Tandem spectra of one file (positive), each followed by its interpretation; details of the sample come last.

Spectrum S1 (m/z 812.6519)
[339.2727, 0.128] [390.3105, 0.108] [392.2899, 0.093] [418.3318, 0.046](C26H44NO3+) [446.3602, 0.068]
[474.4177, 1.000] [794.6954, 0.142]
-> Ion formula C47H91NO7P+; adduct and structure open. Class: Glycerophospholipids. This scan alone may not settle the call. RT 65.3 min.

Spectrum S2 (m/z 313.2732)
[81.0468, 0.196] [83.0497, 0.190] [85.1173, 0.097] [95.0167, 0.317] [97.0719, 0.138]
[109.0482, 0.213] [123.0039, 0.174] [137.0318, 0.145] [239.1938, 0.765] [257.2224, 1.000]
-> Ion formula probably C19H37O3+. This scan alone may not settle the call. Much of the strong signal is not assigned to this ion. RT 65.4 min.

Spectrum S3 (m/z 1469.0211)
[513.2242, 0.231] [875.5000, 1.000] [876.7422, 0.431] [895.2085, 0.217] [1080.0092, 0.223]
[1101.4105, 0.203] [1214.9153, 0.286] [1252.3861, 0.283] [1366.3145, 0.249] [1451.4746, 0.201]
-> Ion formula probably C81H148NO17P2+. Much of the strong signal is not assigned to this ion. RT 65.4 min.

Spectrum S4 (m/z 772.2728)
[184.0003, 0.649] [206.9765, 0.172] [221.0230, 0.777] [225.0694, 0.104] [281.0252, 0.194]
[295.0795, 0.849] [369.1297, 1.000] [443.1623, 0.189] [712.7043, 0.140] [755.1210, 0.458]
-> Reads as siloxane background ion. This scan alone may not settle the call. RT 65.4 min.

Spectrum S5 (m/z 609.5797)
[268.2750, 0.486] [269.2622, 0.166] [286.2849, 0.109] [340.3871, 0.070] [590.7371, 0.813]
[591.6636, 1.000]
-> Reads as inorganic or metal-containing ion. This scan alone may not settle the call. RT 65.5 min.

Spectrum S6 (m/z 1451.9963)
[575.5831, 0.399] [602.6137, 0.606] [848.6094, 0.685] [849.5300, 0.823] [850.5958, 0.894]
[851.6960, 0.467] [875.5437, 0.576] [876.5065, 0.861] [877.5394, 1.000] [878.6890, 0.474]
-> Ion formula probably C81H145O17P2+. This ion alone may not settle the call. Much of the strong signal is not assigned to this ion. RT 65.5 min.

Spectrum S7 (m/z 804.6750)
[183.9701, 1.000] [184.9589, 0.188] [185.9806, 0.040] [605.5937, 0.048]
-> Ion formula probably C46H93NO7P+. The selected precursor is its M+2 isotope peak. RT 65.5 min.

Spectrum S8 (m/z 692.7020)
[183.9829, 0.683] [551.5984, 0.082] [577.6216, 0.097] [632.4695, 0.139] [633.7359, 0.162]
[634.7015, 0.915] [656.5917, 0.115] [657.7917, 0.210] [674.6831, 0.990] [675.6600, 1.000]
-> Reads as inorganic or metal-containing ion. RT 65.6 min.

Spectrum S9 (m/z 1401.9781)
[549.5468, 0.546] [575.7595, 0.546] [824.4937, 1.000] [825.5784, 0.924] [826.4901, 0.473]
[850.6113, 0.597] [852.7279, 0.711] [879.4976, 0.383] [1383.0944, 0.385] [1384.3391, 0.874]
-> Ion formula probably C77H143O17P2+. This ion alone may not settle the call. Much of the strong signal is not assigned to this ion. RT 65.6 min.

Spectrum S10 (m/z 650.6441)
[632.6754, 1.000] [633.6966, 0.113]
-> Ion formula C42H84NO3+; adduct and structure open. This scan alone may not settle the call. RT 65.7 min.

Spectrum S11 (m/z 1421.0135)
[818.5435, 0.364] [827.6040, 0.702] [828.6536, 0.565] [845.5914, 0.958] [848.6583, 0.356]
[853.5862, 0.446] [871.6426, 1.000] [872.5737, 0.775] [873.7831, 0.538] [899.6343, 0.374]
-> Ion formula probably C77H146NO17P2+. The selected precursor is its M+2 isotope peak. RT 65.7 min.

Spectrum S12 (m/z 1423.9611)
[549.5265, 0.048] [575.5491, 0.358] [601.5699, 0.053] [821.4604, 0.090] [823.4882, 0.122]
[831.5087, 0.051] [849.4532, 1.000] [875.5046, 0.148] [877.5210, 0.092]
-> Ion formula probably C77H142NaO17P2+. This scan alone may not settle the call. Much of the strong signal is not assigned to this ion. RT 65.7 min.

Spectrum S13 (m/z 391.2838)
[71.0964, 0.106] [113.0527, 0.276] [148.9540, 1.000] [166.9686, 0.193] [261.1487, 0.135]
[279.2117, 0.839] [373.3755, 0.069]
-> C24H39O4+; most likely C24H38O4 as [M+H]+. No structure assigned. Much of the strong signal is not assigned to this ion. RT 65.7 min.

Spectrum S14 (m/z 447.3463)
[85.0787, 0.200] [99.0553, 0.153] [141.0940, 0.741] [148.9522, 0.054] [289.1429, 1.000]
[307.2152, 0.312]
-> Ion formula probably C28H47O4+. This scan alone may not settle the call. Much of the strong signal is not assigned to this ion. RT 65.8 min.

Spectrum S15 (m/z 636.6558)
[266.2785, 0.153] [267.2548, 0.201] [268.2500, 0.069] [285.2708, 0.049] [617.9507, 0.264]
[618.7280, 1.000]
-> Reads as inorganic or metal-containing ion. This scan alone may not settle the call. RT 65.9 min.

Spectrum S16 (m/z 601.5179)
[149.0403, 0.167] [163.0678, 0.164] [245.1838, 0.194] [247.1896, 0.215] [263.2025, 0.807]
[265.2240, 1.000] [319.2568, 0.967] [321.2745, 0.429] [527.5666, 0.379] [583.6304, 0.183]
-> Ion formula probably C39H69O4+. This scan alone may not settle the call. RT 65.9 min.

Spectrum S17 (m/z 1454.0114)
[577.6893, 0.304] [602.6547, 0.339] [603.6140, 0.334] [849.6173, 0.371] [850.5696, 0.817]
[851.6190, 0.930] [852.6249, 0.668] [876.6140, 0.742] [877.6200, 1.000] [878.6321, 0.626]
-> Ion formula probably C81H147O17P2+. This ion alone may not settle the call. Much of the strong signal is not assigned to this ion. RT 66.0 min.

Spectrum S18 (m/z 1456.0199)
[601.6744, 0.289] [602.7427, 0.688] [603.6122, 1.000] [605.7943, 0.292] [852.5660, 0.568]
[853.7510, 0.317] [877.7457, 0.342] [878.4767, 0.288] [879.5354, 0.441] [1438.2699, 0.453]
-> Ion formula probably C81H149O17P2+. This ion alone may not settle the call. Much of the strong signal is not assigned to this ion. RT 66.1 min.

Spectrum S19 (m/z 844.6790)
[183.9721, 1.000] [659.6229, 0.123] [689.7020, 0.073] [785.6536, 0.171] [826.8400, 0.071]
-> Ion formula probably C48H95NO8P+. This scan alone may not settle the call. Much of the strong signal is not assigned to this ion. RT 66.2 min.

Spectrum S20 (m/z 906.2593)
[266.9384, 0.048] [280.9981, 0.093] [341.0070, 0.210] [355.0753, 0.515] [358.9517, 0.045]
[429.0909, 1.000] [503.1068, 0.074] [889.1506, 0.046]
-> Reads as siloxane background ion. This scan alone may not settle the call. RT 66.4 min.

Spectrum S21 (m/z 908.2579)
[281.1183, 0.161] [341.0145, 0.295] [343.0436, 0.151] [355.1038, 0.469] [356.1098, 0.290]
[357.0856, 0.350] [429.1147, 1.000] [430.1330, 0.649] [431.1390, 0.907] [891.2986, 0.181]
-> Reads as siloxane background ion. This scan alone may not settle the call. RT 66.5 min.

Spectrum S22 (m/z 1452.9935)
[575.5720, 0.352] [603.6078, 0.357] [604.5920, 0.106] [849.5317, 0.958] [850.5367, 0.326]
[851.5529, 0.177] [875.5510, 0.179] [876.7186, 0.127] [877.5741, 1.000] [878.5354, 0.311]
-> Ion formula probably C79H146NaO17P2+. The selected precursor is its M+1 isotope peak. RT 66.6 min.

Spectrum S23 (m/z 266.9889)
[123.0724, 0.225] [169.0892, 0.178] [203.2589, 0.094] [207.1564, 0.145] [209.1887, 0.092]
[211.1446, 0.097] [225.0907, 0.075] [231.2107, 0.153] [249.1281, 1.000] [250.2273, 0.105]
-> Reads as inorganic or metal-containing ion. This scan alone may not settle the call. RT 66.6 min.

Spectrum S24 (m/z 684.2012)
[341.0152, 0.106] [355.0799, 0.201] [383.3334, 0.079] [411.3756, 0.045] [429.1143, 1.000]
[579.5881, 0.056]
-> Reads as siloxane background ion. This scan alone may not settle the call. RT 66.6 min.

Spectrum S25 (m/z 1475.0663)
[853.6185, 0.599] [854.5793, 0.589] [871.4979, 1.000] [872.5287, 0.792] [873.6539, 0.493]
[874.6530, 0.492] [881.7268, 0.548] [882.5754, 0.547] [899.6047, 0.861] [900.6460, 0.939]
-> Ion formula probably C81H152NO17P2+. The selected precursor is its M+2 isotope peak. RT 66.7 min.

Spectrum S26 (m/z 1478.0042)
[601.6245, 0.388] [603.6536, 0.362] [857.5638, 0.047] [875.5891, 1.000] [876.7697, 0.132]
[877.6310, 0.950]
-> Ion formula probably C81H148NaO17P2+. This scan alone may not settle the call. Much of the strong signal is not assigned to this ion. RT 66.7 min.

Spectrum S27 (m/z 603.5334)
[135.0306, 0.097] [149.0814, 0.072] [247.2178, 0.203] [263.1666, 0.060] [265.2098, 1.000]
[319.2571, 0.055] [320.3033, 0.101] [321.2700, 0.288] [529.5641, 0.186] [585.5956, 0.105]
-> Ion formula C39H71O4+; adduct and structure open. This scan alone may not settle the call. RT 66.7 min.

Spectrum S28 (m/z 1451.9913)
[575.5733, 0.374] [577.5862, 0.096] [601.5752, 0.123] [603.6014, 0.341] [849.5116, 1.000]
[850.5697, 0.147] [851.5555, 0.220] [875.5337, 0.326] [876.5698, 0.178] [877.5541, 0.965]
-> Ion formula probably C79H146NaO17P2+. This scan alone may not settle the call. Much of the strong signal is not assigned to this ion. RT 66.8 min.

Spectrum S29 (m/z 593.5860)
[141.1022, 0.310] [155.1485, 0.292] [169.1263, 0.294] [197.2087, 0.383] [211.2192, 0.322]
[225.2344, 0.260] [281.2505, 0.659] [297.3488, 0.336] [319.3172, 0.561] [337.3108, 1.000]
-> Ion formula probably C39H77O3+. This scan alone may not settle the call. Much of the strong signal is not assigned to this ion. RT 66.9 min.

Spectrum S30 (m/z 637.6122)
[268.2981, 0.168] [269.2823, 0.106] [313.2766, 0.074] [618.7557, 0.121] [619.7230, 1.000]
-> Reads as inorganic or metal-containing ion. This scan alone may not settle the call. RT 66.9 min.

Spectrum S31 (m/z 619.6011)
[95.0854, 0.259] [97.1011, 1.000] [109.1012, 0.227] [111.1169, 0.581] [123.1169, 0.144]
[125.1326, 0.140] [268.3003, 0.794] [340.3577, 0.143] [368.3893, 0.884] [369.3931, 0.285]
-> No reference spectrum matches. No formula scored well. Low-mass fragments fit 125.1326 C9H17+, 123.1169 C9H15+, 111.1169 C8H15+, 109.1012 C8H13+, 97.1011 C7H13+, 95.0854 C7H11+. RT 66.9 min.

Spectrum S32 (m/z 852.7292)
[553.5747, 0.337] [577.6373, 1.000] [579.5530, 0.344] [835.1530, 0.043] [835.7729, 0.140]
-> Ion formula C51H98NO8+; adduct and structure open. This scan alone may not settle the call. RT 67.0 min.

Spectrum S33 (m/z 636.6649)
[268.3002, 1.000](C18H38N+) [286.3107, 0.141](C18H40NO+) [296.3317, 0.069](C20H42N+) [368.3893, 0.323](C24H50NO+) [618.6556, 0.471](C42H84NO+)
-> [M+H]+ of C42H85NO2; a weak lead is N-[(2S,3R)-3-hydroxyoctadecan-2-yl]tetracosanamide, CCCCCCCCCCCCCCCCCCCCCCCC(=O)NC(C)C(O)CCCCCCCCCCCCCCC or something close to it. RT 67.0 min.
Ranked candidates for C42H85NO2 [M+H]+: N-[(2S,3R)-3-hydroxyoctadecan-2-yl]tetracosanamide, CCCCCCCCCCCCCCCCCCCCCCCC(=O)NC(C)C(O)CCCCCCCCCCCCCCC (0.53); N-(1-hydroxyoctadecan-2-yl)tetracosanamide, CCCCCCCCCCCCCCCCCCCCCCCC(=O)NC(CO)CCCCCCCCCCCCCCCC (0.05); other (0.42)

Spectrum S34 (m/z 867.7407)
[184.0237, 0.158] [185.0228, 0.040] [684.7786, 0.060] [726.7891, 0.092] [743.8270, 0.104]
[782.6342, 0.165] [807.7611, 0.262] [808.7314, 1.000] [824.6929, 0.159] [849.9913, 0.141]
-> Ion formula probably C51H99N2O8+. This ion alone may not settle the call. RT 67.0 min.

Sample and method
Source: Homo sapiens
Instrument: LTQ Orbitrap Velos
Time: 0 hours
Material: Calu-3 2B4 cells
Method: lipidomics, positive mode
Treatment: MERS-CoV delta16 mutant infection
Project: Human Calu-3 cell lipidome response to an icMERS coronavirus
